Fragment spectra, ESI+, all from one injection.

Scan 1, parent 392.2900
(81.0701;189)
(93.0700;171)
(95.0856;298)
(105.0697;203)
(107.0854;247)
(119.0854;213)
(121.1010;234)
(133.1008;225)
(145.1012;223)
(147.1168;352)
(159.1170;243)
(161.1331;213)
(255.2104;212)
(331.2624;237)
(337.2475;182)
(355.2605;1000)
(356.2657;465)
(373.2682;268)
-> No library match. Formula: undetermined. Low-mass fragments fit 161.1331 C12H17+, 159.1170 C12H15+, 147.1168 C11H15+, 145.1012 C11H13+, 133.1008 C10H13+, 121.1010 C9H13+, 119.0854 C9H11+, 107.0854 C8H11+, 105.0697 C8H9+, 95.0856 C7H11+, 93.0700 C7H9+, 81.0701 C6H9+. Elutes at 4.9 min.

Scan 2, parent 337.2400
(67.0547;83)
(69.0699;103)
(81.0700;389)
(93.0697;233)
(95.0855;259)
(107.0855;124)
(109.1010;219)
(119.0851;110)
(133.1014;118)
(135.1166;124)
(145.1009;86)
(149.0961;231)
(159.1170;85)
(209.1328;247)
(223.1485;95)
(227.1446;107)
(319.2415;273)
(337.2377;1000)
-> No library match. Formula: undetermined. Low-mass fragments fit 159.1170 C12H15+, 145.1009 C11H13+, 135.1166 C10H15+, 133.1014 C10H13+, 119.0851 C9H11+, 109.1010 C8H13+, 107.0855 C8H11+, 95.0855 C7H11+, 93.0697 C7H9+, 81.0700 C6H9+, 69.0699 C5H9+, 67.0547 C5H7+. Elutes at 5.1 min.

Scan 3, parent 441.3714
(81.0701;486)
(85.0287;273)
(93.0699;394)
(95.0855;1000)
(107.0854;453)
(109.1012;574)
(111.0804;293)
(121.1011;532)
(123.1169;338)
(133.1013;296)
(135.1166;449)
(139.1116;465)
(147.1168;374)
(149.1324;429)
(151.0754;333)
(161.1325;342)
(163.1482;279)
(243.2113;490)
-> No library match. Formula: undetermined. Low-mass fragments fit 163.1482 C12H19+, 161.1325 C12H17+, 149.1324 C11H17+, 147.1168 C11H15+, 139.1116 C9H15O+, 135.1166 C10H15+, 133.1013 C10H13+, 123.1169 C9H15+, 121.1011 C9H13+, 111.0804 C7H11O+, 109.1012 C8H13+, 107.0854 C8H11+, 95.0855 C7H11+, 93.0699 C7H9+, 85.0287 C4H5O2+, 81.0701 C6H9+. Elutes at 4.9 min.

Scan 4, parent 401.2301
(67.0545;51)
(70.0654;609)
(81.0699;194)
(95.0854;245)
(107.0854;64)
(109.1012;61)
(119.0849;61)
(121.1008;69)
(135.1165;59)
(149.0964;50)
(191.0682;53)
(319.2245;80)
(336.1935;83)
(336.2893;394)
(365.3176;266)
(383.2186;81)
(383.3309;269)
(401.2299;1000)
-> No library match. Formula: undetermined. Low-mass fragments fit 149.0964 C10H13O+, 135.1165 C10H15+, 121.1008 C9H13+, 119.0849 C9H11+, 109.1012 C8H13+, 107.0854 C8H11+, 95.0854 C7H11+, 81.0699 C6H9+, 70.0654 C4H8N+, 67.0545 C5H7+. Commonly read as 70.0654 (proline immonium), though other structures fit. Elutes at 4.8 min.

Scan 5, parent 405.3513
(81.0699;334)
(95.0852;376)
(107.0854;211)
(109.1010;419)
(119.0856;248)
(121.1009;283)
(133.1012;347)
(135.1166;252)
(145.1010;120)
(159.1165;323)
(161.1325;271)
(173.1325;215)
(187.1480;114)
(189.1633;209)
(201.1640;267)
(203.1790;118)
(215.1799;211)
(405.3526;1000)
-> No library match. Formula: undetermined. Low-mass fragments fit 173.1325 C13H17+, 161.1325 C12H17+, 159.1165 C12H15+, 145.1010 C11H13+, 135.1166 C10H15+, 133.1012 C10H13+, 121.1009 C9H13+, 119.0856 C9H11+, 109.1010 C8H13+, 107.0854 C8H11+, 95.0852 C7H11+, 81.0699 C6H9+. Elutes at 5.0 min.

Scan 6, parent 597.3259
(69.0701;33)
(86.0964;161) <C5H12N+>
(104.0240;33)
(116.0707;168) <C5H10NO2+>
(137.0598;66) <C8H9O2+>
(142.9382;30)
(146.0594;50) <C9H8NO+>
(167.0698;112) <C9H11O3+>
(210.0912;653) <C14H12NO+>
(228.1049;36)
(238.0860;1000) <C15H12NO2+>
(238.1086;55)
(239.0898;57)
(256.0969;162) <C15H14NO3+>
(323.1756;181) <C20H23N2O2+>
(351.1714;151) <C21H23N2O3+>
(369.1813;55) <C21H25N2O4+>
(417.1519;39)
-> C32H45N4O7+; most likely C32H44N4O7 as [M+H]+. No structure assigned. Another ion of the same compound would help confirm this. Elutes at 5.0 min.

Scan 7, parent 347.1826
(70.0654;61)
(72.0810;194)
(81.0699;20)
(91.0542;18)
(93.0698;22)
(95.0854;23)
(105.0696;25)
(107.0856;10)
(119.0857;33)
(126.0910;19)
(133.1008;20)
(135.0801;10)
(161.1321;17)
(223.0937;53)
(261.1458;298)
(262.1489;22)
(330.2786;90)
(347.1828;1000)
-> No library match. Formula: undetermined. Low-mass fragments fit 161.1321 C12H17+, 133.1008 C10H13+, 126.0910 C7H12NO+, 119.0857 C9H11+, 105.0696 C8H9+, 95.0854 C7H11+, 93.0698 C7H9+, 91.0542 C7H7+, 81.0699 C6H9+, 72.0810 C4H10N+, 70.0654 C4H8N+. Commonly read as 70.0654 (proline immonium), though other structures fit. Elutes at 4.9 min.

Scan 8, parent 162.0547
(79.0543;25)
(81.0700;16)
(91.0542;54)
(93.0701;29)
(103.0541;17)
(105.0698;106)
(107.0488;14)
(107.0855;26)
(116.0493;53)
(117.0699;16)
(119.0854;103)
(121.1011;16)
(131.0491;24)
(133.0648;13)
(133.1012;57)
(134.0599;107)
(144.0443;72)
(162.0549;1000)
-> C9H8NO2+; most likely C9H7NO2 as [M+H]+. No structure assigned. Elutes at 4.9 min.

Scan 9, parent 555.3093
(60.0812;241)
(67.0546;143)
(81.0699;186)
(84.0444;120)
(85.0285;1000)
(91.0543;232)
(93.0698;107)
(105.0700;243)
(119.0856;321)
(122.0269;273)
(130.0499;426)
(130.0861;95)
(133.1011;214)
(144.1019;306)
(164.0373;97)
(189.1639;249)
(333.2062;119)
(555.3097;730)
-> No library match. Candidate ion formulas, none certain: C28H47N2O7S+, score 0.60. Under C28H47N2O7S+: assigned ions: 333.2062 C20H29O4+, 189.1639 C14H21+, 164.0373 C5H10NO3S+, 144.1019 C7H14NO2+, 133.1011 C10H13+, 130.0861 C6H12NO2+, 130.0499 C5H8NO3+, 122.0269 C3H8NO2S+, 119.0856 C9H11+, 105.0700 C8H9+, 93.0698 C7H9+, 91.0543 C7H7+, 85.0285 C4H5O2+, 84.0444 C4H6NO+, 81.0699 C6H9+, 67.0546 C5H7+, 60.0812 C3H10N+. Elutes at 4.8 min.

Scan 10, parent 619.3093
(65.0129;35) <C3HN2+>
(88.0121;31)
(89.9757;31)
(95.0855;38) <C7H11+>
(119.0863;38) <C9H11+>
(138.0525;84) <C5H9NNaO2+>
(278.0787;214) <C15H13NNaO3+>
(363.1671;144)
(364.2187;64)
(371.9250;41)
(390.1783;76) <C21H25N3NaO3+>
(391.1647;72) <C23H23N2O4+>
(393.7746;42)
(409.1720;277)
(458.2408;52) <C26H33N3NaO3+>
(476.2527;335)
(522.2541;246)
(619.3085;1000) <C32H44N4NaO7+ precursor>
-> C32H44N4NaO7+; most likely C32H44N4O7 as [M+Na]+. No structure assigned. Elutes at 5.0 min.

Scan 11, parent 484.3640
(81.0697;87) <C6H9+>
(95.0856;219) <C7H11+>
(107.0856;83) <C8H11+>
(109.1011;103) <C8H13+>
(123.1165;73) <C9H15+>
(133.1010;90) <C10H13+>
(136.0623;74)
(145.1009;94) <C11H13+>
(151.0756;73) <C9H11O2+>
(159.1166;69) <C12H15+>
(171.1163;78) <C13H15+>
(187.1483;104) <C14H19+>
(199.1488;73) <C15H19+>
(213.1652;68)
(413.3059;1000) <C27H41O3+ (H9NO3 lost)>
(414.3071;104)
(431.3138;365) <C27H43O4+ (2 H2O + NH3 lost)>
(443.2408;636)
-> [M+NH4]+ of C27H46O6; probably CC(CCCC(CO)C(=O)O)C1CCC2C3C(O)CC4CC(O)CCC4(C)C3CC(O)C12C or a near isomer. Class: Steroids and steroid derivatives. Elutes at 5.0 min.
Structure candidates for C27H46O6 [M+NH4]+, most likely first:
0.08 CC(CCCC(CO)C(=O)O)C1CCC2C3C(O)CC4CC(O)CCC4(C)C3CC(O)C12C
0.07 CC(CCC(O)C(C)C(=O)O)C1CCC2C3C(O)CC4CC(O)CCC4(C)C3CC(O)C12C
0.03 CC(CCCC(C)C1CCC2C3C(O)CC4CC(O)CC(O)C4(C)C3CC(O)C12C)C(=O)O
0.82 not listed

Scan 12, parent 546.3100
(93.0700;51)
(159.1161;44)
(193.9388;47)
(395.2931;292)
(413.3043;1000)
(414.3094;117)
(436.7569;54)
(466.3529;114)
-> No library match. Formula: undetermined. Precursor loses SO3 to 466.3529. Low-mass fragments fit 93.0700 C7H9+. Elutes at 5.0 min.

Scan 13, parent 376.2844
(70.0654;57) <C4H8N+>
(71.0857;23) <C5H11+>
(81.0698;57) <C6H9+>
(83.0856;20) <C6H11+>
(93.0698;23) <C7H9+>
(95.0855;49) <C7H11+>
(105.0700;19) <C8H9+>
(107.0854;30) <C8H11+>
(109.1009;17) <C8H13+>
(119.0852;21) <C9H11+>
(121.1009;22) <C9H13+>
(135.1172;16) <C10H15+>
(147.1169;20) <C11H15+>
(190.1212;19)
(310.2728;48) <C19H36NO2+ (C4H2O lost)>
(335.1895;80)
(353.2023;18)
(376.2846;1000) <C23H38NO3+ precursor>
-> Best ion formula, uncertain: C23H38NO3+. Elutes at 4.8 min.

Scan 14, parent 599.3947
(81.0700;344) <C6H9+>
(93.0697;343) <C7H9+>
(95.0854;1000) <C7H11+>
(107.0855;609) <C8H11+>
(109.1011;731) <C8H13+>
(121.1011;524) <C9H13+>
(133.1012;481) <C10H13+>
(135.1167;557) <C10H15+>
(147.1165;411) <C11H15+>
(161.1322;464) <C12H17+>
(163.1481;354) <C12H19+>
(173.1323;372) <C13H17+>
(175.1483;439) <C13H19+>
(187.1479;368) <C14H19+>
(189.1637;349) <C14H21+>
(203.1797;460) <C15H23+>
(215.1794;349) <C16H23+>
(229.1947;546) <C17H25+>
-> Tentatively soyasapogenol B 3-O-beta-glucuronide, CC1(C)CC(O)C2(C)CCC3(C)C(=CCC4C5(C)CCC(OC6OC(C(=O)O)C(O)C(O)C6O)C(C)(CO)C5CCC43C)C2C1 or a related isomer (C36H58O9, [M+H-2H2O]+). Elutes at 5.0 min.
Structure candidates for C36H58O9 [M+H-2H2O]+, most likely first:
0.24 soyasapogenol B 3-O-beta-glucuronide, CC1(C)CC(O)C2(C)CCC3(C)C(=CCC4C5(C)CCC(OC6OC(C(=O)O)C(O)C(O)C6O)C(C)(CO)C5CCC43C)C2C1
0.76 not listed

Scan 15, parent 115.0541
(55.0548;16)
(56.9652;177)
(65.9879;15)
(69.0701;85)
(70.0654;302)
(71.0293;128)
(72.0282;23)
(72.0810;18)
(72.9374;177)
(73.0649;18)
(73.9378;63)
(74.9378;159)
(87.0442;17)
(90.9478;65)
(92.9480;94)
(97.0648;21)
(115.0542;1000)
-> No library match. Formula: undetermined. Elutes at 4.9 min.

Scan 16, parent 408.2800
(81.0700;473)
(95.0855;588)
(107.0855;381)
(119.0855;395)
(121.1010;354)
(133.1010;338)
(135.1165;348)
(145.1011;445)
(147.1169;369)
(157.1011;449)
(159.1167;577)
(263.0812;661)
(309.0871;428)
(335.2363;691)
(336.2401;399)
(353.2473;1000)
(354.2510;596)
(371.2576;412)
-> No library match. Formula: undetermined. Low-mass fragments fit 159.1167 C12H15+, 157.1011 C12H13+, 147.1169 C11H15+, 145.1011 C11H13+, 135.1165 C10H15+, 133.1010 C10H13+, 121.1010 C9H13+, 119.0855 C9H11+, 107.0855 C8H11+, 95.0855 C7H11+, 81.0700 C6H9+. Elutes at 4.9 min.

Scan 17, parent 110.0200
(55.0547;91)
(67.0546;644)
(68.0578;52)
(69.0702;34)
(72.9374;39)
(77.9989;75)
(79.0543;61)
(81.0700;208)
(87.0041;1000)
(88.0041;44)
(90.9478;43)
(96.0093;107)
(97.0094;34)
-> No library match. Formula: undetermined. Elutes at 5.1 min.

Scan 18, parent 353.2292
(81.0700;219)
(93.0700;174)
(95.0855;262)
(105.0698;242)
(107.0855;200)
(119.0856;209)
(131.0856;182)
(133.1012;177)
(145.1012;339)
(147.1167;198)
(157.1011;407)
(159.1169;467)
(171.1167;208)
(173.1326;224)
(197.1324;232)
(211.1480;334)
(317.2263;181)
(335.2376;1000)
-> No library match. Formula: undetermined. Low-mass fragments fit 173.1326 C13H17+, 171.1167 C13H15+, 159.1169 C12H15+, 157.1011 C12H13+, 147.1167 C11H15+, 145.1012 C11H13+, 133.1012 C10H13+, 131.0856 C10H11+, 119.0856 C9H11+, 107.0855 C8H11+, 105.0698 C8H9+, 95.0855 C7H11+, 93.0700 C7H9+, 81.0700 C6H9+. Elutes at 4.9 min.

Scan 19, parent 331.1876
(81.0699;111) <C6H9+>
(93.0699;40) <C7H9+>
(95.0855;93) <C7H11+>
(105.0700;38) <C8H9+>
(107.0853;68) <C8H11+>
(121.1010;72) <C9H13+>
(123.1169;41) <C9H15+>
(133.1011;36) <C10H13+>
(135.1168;71) <C10H15+>
(147.1167;93) <C11H15+>
(151.0751;39) <C9H11O2+>
(159.1175;40) <C12H15+>
(255.2095;193)
(285.2573;80)
(295.2419;41)
(313.1780;80) <C18H26NaO3+ (H2O lost)>
(313.2528;34)
(331.1882;1000) <C18H28NaO4+ precursor>
-> C18H28NaO4+; most likely C18H28O4 as [M+Na]+. No structure assigned. Elutes at 4.9 min.

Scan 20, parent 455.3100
(60.0812;249)
(67.0546;109) <C5H7+>
(81.0700;183) <C6H9+>
(85.0285;1000) <C4H5O2+>
(91.0542;90) <C7H7+>
(93.0700;97) <C7H9+>
(95.0855;200) <C7H11+>
(107.0855;111) <C8H11+>
(119.0855;103) <C9H11+>
(121.1013;133) <C9H13+>
(133.1008;127) <C10H13+>
(135.1164;136) <C10H15+>
(145.1010;100) <C11H13+>
(147.1163;103) <C11H15+>
(149.0959;113) <C10H13O+>
(159.1168;140) <C12H15+>
(275.1998;91) <C18H27O2+>
(455.3135;321) <C27H44NaO4+ precursor>
-> Best ion formula, uncertain: C27H44NaO4+. Elutes at 5.0 min.
Structure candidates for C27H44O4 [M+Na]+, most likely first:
0.47 Calcitetrol, C=C1C(=CC=C2CCCC3(C)C2CCC3C(C)CCC(O)C(C)(C)O)CC(O)CC1O
0.53 not listed

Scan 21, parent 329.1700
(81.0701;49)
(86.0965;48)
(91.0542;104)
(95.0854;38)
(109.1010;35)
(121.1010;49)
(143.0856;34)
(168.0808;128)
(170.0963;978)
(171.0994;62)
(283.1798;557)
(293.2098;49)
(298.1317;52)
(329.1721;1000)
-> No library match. Formula: undetermined. Low-mass fragments fit 170.0963 C12H12N+, 121.1010 C9H13+, 91.0542 C7H7+, 81.0701 C6H9+. Elutes at 5.0 min.

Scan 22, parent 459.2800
(93.0698;17)
(95.0855;39) <C7H11+>
(107.0854;17)
(109.1011;18)
(121.1006;38) <C9H13+>
(149.0963;17)
(162.1125;106) <C7H16NO3+>
(398.2664;83) <C23H37NNaO3+ (CH3NO2 lost)>
(414.2612;527) <C23H37NNaO4+ (CH3NO lost)>
(414.3163;17)
(415.2628;44)
(442.2545;87) <C24H37NNaO5+ (NH3 lost)>
(459.2827;1000) <C24H40N2NaO5+ precursor>
-> C24H40N2NaO5+; most likely C24H40N2O5 as [M+Na]+. No structure assigned. Elutes at 4.9 min.

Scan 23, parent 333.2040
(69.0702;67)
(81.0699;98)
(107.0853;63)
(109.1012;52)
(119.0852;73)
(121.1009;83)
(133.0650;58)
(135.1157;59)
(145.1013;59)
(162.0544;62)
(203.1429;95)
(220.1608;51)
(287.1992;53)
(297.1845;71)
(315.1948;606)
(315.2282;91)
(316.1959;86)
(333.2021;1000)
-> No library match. Formula: undetermined. Precursor loses H2O to 315.1948. Low-mass fragments fit 121.1009 C9H13+, 119.0852 C9H11+, 109.1012 C8H13+, 107.0853 C8H11+, 81.0699 C6H9+, 69.0702 C5H9+. Elutes at 4.8 min.

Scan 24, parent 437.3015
(83.0855;74) <C6H11+>
(84.0807;89) <C5H10N+>
(95.0857;81) <C7H11+>
(97.1011;159) <C7H13+>
(107.0853;90) <C8H11+>
(121.1011;80) <C9H13+>
(123.0552;141) <C6H7N2O+>
(125.0959;147) <C8H13O+>
(138.1276;94) <C9H16N+>
(141.0657;91) <C6H9N2O2+>
(145.1005;69) <C11H13+>
(149.0967;78) <C10H13O+>
(204.1746;1000) <C14H22N+>
(253.1913;77) <C14H25N2O2+>
(267.2062;751) <C15H27N2O2+>
(276.1941;92)
(419.2914;104) <C24H39N2O4+ (H2O lost)>
(437.2994;506) <C24H41N2O5+ precursor>
-> Best ion formula, uncertain: C24H41N2O5+. Elutes at 4.9 min.

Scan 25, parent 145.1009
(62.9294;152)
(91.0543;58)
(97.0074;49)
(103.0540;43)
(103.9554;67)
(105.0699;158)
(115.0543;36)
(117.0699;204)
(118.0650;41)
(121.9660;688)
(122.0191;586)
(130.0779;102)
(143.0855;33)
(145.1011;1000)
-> Composition C11H13+; not identified further. A better scan would help confirm this. Elutes at 4.9 min.

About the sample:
Source: Homo sapiens
Acquired on: Q Exactive
Preparation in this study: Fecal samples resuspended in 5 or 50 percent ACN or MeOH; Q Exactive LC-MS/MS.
Study design: A practice dataset for characterizing human fecal extracts. Feces were resuspended in different solvents (acetonitrile or methanol) at two concentrations (5 and 50), with solvent controls, blank injections, washes and a standard mix.
Run details: material: feces; extract: 5% acetonitrile
Data set: Fecal characterization test dataset
